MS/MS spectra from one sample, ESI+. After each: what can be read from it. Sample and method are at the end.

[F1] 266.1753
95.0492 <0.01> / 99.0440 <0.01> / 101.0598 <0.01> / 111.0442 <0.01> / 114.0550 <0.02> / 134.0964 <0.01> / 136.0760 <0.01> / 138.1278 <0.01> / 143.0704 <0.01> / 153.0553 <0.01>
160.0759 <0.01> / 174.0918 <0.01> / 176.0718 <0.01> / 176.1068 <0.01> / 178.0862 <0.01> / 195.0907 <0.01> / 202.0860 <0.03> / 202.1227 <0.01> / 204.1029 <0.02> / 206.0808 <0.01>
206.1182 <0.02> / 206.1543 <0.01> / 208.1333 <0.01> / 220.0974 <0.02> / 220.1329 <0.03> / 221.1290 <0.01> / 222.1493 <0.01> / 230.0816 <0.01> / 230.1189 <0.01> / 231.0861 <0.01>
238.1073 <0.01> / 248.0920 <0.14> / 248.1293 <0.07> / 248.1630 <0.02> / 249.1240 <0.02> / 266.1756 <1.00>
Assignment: The ion is C15H24NO3+. A better scan would help confirm this. Observed at 1.7 min.

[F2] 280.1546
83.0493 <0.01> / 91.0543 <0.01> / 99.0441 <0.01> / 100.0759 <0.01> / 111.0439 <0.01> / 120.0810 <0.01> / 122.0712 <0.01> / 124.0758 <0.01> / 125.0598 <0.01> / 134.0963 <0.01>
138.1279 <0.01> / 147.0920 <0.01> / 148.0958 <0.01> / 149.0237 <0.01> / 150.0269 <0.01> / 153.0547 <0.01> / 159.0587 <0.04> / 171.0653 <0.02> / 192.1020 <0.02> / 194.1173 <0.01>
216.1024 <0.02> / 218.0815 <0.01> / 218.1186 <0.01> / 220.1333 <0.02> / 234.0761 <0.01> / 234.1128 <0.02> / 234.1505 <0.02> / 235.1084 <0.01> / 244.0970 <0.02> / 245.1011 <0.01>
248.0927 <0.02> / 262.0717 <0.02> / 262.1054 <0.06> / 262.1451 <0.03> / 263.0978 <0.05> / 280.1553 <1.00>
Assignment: The ion is C15H22NO4+. (p = 0.90). Observed at 1.7 min.
Peak assignments: 280.1553 precursor; 262.1451 C15H20NO3+; 234.1128 C13H16NO3+; 220.1333 C13H18NO2+; 218.1186 C13H16NO2+; 218.0815 C12H12NO3+; 216.1024 C13H14NO2+; 194.1173 C11H16NO2+; 192.1020 C11H14NO2+; 171.0653 C8H11O4+; 153.0547 C8H9O3+; 149.0237 C8H5O3+; 138.1279 C9H16N+; 134.0963 C9H12N+; 125.0598 C7H9O2+; 124.0758 C7H10NO+; 120.0810 C8H10N+; 111.0439 C6H7O2+; 100.0759 C5H10NO+; 99.0441 C5H7O2+; 91.0543 C7H7+; 83.0493 C5H7O+

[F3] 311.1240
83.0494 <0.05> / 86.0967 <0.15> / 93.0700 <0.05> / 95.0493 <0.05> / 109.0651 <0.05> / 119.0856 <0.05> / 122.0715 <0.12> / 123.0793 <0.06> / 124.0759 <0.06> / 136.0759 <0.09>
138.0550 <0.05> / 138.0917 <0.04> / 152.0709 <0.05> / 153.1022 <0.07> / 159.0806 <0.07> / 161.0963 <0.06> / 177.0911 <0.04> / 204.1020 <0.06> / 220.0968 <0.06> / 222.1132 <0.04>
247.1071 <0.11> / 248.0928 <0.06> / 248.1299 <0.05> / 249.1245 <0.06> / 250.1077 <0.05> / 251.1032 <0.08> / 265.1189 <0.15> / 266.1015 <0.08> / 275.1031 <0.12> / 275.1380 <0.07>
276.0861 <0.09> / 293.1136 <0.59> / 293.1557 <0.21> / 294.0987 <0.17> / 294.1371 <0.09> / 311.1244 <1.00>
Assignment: Likely formula C14H18N2O6 ([M+H]+, ion C14H19N2O6+). (p = 0.72). Observed at 1.7 min.
Peak assignments: 311.1244 precursor; 294.0987 C14H16NO6+; 293.1136 C14H17N2O5+; 276.0861 C14H14NO5+; 275.1031 C14H15N2O4+; 265.1189 C13H17N2O4+; 251.1032 C12H15N2O4+; 250.1077 C13H16NO4+; 249.1245 C13H17N2O3+; 248.0928 C13H14NO4+; 247.1071 C13H15N2O3+; 222.1132 C12H16NO3+; 220.0968 C12H14NO3+; 204.1020 C12H14NO2+; 177.0911 C11H13O2+; 161.0963 C11H13O+; 159.0806 C11H11O+; 153.1022 C8H13N2O+; 152.0709 C8H10NO2+; 138.0917 C8H12NO+; 138.0550 C7H8NO2+; 136.0759 C8H10NO+; 124.0759 C7H10NO+; 119.0856 C9H11+; 109.0651 C7H9O+; 95.0493 C6H7O+; 93.0700 C7H9+; 86.0967 C5H12N+; 83.0494 C5H7O+

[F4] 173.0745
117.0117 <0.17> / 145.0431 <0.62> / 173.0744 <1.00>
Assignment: Likely formula C7H12N2OS ([M+H]+, ion C7H13N2OS+). (p = 0.95). Observed at 1.8 min.
Peak assignments: 173.0744 precursor; 145.0431 C5H9N2OS+; 117.0117 C3H5N2OS+

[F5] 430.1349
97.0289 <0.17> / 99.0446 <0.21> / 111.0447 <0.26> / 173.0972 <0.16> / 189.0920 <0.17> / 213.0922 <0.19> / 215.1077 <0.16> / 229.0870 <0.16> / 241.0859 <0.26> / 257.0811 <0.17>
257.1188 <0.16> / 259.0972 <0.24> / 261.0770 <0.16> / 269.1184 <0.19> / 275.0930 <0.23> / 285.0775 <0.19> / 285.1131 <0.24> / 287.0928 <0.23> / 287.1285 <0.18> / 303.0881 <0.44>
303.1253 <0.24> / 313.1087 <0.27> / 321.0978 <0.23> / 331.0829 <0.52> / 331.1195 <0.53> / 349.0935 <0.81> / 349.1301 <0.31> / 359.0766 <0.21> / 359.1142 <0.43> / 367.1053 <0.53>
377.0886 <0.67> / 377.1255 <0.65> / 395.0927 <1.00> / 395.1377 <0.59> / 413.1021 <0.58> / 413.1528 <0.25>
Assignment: Likely formula C18H20O11 ([M+NH4]+, ion C18H24NO11+). Observed at 1.8 min.

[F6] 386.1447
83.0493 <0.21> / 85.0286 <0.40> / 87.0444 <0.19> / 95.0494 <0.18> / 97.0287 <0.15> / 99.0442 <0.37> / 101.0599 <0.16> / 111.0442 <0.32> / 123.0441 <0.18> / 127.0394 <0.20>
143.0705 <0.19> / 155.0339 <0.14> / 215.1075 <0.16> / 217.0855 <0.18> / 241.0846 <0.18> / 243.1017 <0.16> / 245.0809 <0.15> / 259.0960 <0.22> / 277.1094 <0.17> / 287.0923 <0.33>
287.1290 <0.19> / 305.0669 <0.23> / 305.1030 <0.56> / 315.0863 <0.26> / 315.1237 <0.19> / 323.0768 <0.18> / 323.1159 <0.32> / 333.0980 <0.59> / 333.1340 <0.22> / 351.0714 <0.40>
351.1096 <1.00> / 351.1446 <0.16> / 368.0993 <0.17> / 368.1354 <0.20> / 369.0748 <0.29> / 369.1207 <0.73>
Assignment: Likely formula C17H20O9 ([M+NH4]+, ion C17H24NO9+). (p = 0.95). Observed at 1.8 min.
Peak assignments: 368.1354 C17H22NO8+; 333.0980 C17H17O7+; 323.0768 C15H15O8+; 315.0863 C17H15O6+; 305.1030 C16H17O6+; 305.0669 C15H13O7+; 287.0923 C16H15O5+; 259.0960 C15H15O4+; 245.0809 C14H13O4+; 243.1017 C15H15O3+; 217.0855 C13H13O3+; 215.1075 C14H15O2+; 155.0339 C7H7O4+; 143.0705 C7H11O3+; 127.0394 C6H7O3+; 123.0441 C7H7O2+; 111.0442 C6H7O2+; 101.0599 C5H9O2+; 99.0442 C5H7O2+; 97.0287 C5H5O2+; 95.0494 C6H7O+; 87.0444 C4H7O2+; 85.0286 C4H5O2+; 83.0493 C5H7O+

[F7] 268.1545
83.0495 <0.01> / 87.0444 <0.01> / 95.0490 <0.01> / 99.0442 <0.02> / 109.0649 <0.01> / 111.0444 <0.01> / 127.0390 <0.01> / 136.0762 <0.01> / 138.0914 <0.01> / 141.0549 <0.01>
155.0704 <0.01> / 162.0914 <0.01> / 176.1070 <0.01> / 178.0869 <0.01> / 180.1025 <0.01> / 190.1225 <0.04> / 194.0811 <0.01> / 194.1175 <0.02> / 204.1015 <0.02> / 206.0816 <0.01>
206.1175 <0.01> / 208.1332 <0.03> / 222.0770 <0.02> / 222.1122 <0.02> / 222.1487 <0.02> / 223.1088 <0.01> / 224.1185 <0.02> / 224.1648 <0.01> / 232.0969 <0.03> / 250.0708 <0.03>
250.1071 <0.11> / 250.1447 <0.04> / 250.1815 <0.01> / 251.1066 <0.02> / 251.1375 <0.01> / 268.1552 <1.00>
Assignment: Likely formula C14H21NO4 ([M+H]+, ion C14H22NO4+). (p = 0.70). Observed at 1.8 min.
Peak assignments: 268.1552 precursor; 250.1447 C14H20NO3+; 224.1648 C13H22NO2+; 222.1487 C13H20NO2+; 222.1122 C12H16NO3+; 208.1332 C12H18NO2+; 206.1175 C12H16NO2+; 206.0816 C11H12NO3+; 204.1015 C12H14NO2+; 194.1175 C11H16NO2+; 194.0811 C10H12NO3+; 190.1225 C12H16NO+; 180.1025 C10H14NO2+; 178.0869 C10H12NO2+; 176.1070 C11H14NO+; 162.0914 C10H12NO+; 155.0704 C8H11O3+; 141.0549 C7H9O3+; 138.0914 C8H12NO+; 136.0762 C8H10NO+; 127.0390 C6H7O3+; 111.0444 C6H7O2+; 109.0649 C7H9O+; 99.0442 C5H7O2+; 95.0490 C6H7O+; 87.0444 C4H7O2+; 83.0495 C5H7O+

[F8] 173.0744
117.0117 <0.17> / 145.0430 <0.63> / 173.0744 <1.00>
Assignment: Likely formula C7H12N2OS ([M+H]+, ion C7H13N2OS+). (p = 0.95). Observed at 1.9 min.
Peak assignments: 173.0744 precursor; 145.0430 C5H9N2OS+; 117.0117 C3H5N2OS+

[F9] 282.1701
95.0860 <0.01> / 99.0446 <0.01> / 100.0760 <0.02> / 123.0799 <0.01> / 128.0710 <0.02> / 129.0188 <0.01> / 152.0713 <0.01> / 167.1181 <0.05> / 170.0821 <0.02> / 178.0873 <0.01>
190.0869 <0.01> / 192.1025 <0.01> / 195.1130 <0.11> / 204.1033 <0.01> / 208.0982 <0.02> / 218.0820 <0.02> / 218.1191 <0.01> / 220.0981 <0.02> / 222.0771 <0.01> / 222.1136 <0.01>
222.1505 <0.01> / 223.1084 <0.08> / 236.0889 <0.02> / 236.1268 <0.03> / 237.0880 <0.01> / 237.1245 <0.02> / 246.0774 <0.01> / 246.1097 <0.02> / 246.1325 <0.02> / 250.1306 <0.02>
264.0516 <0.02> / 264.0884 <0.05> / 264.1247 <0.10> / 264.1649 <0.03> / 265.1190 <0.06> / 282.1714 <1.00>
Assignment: Tentative composition C15H24NO4+. A better scan would help confirm this. Observed at 1.9 min.

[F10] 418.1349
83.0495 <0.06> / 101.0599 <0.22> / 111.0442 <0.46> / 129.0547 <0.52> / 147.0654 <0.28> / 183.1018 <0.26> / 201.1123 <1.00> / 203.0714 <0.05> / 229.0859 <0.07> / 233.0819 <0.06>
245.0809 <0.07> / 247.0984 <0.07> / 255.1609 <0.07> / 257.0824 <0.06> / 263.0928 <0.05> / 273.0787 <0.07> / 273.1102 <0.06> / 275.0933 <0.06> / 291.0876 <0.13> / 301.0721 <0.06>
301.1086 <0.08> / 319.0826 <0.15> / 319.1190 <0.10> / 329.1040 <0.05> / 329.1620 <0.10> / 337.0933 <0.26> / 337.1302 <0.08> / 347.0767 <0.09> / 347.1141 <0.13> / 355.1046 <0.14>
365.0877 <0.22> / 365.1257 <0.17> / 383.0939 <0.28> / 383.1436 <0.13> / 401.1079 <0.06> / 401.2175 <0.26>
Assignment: Tentative composition C17H24NO11+. (p = 0.58). Observed at 1.9 min.
Peak assignments: 401.1079 C17H21O11+; 365.0877 C17H17O9+; 347.0767 C17H15O8+; 337.0933 C16H17O8+; 319.0826 C16H15O7+; 301.0721 C16H13O6+; 291.0876 C15H15O6+; 245.0809 C14H13O4+; 233.0819 C13H13O4+; 229.0859 C14H13O3+; 203.0714 C12H11O3+; 201.1123 C10H17O4+; 183.1018 C10H15O3+; 147.0654 C6H11O4+; 129.0547 C6H9O3+; 111.0442 C6H7O2+; 101.0599 C5H9O2+; 83.0495 C5H7O+

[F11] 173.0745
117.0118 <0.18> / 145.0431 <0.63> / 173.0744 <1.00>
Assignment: Likely formula C7H12N2OS ([M+H]+, ion C7H13N2OS+). (p = 0.95). Observed at 2.0 min.
Peak assignments: 173.0744 precursor; 145.0431 C5H9N2OS+; 117.0118 C3H5N2OS+

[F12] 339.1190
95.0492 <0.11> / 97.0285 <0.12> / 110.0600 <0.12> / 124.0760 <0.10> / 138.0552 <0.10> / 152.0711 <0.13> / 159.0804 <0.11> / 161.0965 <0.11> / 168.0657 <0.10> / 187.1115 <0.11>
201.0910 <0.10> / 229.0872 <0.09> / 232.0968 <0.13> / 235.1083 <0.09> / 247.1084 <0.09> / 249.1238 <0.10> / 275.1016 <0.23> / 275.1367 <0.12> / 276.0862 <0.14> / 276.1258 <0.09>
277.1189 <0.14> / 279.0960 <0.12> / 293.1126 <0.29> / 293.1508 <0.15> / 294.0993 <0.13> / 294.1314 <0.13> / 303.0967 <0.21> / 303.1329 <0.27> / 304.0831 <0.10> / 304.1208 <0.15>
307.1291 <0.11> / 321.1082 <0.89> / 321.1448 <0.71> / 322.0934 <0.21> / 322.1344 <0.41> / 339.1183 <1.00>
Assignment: Likely formula C15H18N2O7 ([M+H]+, ion C15H19N2O7+). (p = 0.85). Observed at 2.0 min.
Peak assignments: 339.1183 precursor; 322.0934 C15H16NO7+; 321.1082 C15H17N2O6+; 293.1126 C14H17N2O5+; 277.1189 C14H17N2O4+; 276.0862 C14H14NO5+; 249.1238 C13H17N2O3+; 247.1084 C13H15N2O3+; 235.1083 C12H15N2O3+; 232.0968 C13H14NO3+; 229.0872 C14H13O3+; 201.0910 C13H13O2+; 187.1115 C13H15O+; 168.0657 C8H10NO3+; 161.0965 C11H13O+; 159.0804 C11H11O+; 152.0711 C8H10NO2+; 138.0552 C7H8NO2+; 124.0760 C7H10NO+; 110.0600 C6H8NO+; 97.0285 C5H5O2+; 95.0492 C6H7O+

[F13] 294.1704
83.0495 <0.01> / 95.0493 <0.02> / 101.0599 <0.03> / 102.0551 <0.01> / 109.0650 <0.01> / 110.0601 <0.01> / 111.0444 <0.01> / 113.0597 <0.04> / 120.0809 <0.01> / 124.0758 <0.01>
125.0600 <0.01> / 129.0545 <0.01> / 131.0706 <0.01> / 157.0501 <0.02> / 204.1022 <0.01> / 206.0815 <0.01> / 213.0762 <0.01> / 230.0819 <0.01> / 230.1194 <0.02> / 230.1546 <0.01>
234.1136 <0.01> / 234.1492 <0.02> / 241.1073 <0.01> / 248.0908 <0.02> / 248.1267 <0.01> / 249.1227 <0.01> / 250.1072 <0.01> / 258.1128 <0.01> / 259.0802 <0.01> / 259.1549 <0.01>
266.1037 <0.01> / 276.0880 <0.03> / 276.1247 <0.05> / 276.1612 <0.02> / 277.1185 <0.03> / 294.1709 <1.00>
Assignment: Tentative composition C16H24NO4+. (p = 0.89). Observed at 2.0 min.
Peak assignments: 294.1709 precursor; 250.1072 C13H16NO4+; 234.1492 C14H20NO2+; 234.1136 C13H16NO3+; 230.1546 C15H20NO+; 206.0815 C11H12NO3+; 204.1022 C12H14NO2+; 157.0501 C7H9O4+; 131.0706 C6H11O3+; 129.0545 C6H9O3+; 125.0600 C7H9O2+; 124.0758 C7H10NO+; 120.0809 C8H10N+; 113.0597 C6H9O2+; 111.0444 C6H7O2+; 110.0601 C6H8NO+; 109.0650 C7H9O+; 102.0551 C4H8NO2+; 101.0599 C5H9O2+; 95.0493 C6H7O+; 83.0495 C5H7O+

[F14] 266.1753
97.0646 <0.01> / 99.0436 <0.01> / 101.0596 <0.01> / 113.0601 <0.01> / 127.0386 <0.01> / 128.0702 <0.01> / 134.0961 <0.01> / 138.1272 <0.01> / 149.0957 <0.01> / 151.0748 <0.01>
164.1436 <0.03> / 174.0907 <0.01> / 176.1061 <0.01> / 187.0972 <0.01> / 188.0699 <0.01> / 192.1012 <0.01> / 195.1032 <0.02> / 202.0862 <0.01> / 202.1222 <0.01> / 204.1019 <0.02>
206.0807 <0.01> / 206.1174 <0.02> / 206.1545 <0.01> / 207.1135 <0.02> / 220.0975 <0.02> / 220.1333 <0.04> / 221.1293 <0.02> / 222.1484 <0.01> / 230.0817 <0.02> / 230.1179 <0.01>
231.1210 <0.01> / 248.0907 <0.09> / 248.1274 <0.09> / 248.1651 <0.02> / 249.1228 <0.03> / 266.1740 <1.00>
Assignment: Tentative composition C15H24NO3+. Observed at 2.0 min.

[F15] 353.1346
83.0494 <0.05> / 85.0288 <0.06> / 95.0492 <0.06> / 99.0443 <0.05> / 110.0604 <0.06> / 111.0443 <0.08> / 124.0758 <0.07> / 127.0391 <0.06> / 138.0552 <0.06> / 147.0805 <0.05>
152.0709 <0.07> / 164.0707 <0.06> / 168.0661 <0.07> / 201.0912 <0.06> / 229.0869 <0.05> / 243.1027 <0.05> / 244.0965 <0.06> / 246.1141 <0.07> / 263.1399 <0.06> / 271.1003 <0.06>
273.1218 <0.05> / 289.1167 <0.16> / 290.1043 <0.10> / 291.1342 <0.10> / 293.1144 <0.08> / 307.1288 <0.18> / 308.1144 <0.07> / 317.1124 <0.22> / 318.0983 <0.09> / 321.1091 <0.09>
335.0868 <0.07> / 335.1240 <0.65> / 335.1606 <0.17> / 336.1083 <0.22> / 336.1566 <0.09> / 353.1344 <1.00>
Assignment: Tentative composition C16H21N2O7+. (p = 0.60). Observed at 2.0 min.
Peak assignments: 353.1344 precursor; 336.1083 C16H18NO7+; 335.1240 C16H19N2O6+; 321.1091 C15H17N2O6+; 318.0983 C16H16NO6+; 307.1288 C15H19N2O5+; 293.1144 C14H17N2O5+; 291.1342 C15H19N2O4+; 289.1167 C12H19NO7+•; 263.1399 C14H19N2O3+; 244.0965 C14H14NO3+; 243.1027 C15H15O3+; 229.0869 C14H13O3+; 201.0912 C13H13O2+; 168.0661 C8H10NO3+; 164.0707 C9H10NO2+; 152.0709 C8H10NO2+; 147.0805 C10H11O+; 138.0552 C7H8NO2+; 127.0391 C6H7O3+; 124.0758 C7H10NO+; 111.0443 C6H7O2+; 110.0604 C6H8NO+; 99.0443 C5H7O2+; 95.0492 C6H7O+; 85.0288 C4H5O2+; 83.0494 C5H7O+

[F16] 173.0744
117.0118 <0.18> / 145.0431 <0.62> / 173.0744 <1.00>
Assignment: Likely formula C7H12N2OS ([M+H]+, ion C7H13N2OS+). (p = 0.95). Observed at 2.1 min.
Peak assignments: 173.0744 precursor; 145.0431 C5H9N2OS+; 117.0118 C3H5N2OS+

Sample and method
Source given for the study: environmental samples
Acquired on: Q Exactive
Study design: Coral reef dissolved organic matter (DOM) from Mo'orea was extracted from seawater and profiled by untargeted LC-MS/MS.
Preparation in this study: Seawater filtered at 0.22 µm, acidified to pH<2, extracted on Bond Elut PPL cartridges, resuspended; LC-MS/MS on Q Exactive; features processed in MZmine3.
Setting: coral reef, Mo'orea
Material: seawater DOM (PPL extract)
Method: Q Exactive LC-MS/MS, PPL extract
Dataset: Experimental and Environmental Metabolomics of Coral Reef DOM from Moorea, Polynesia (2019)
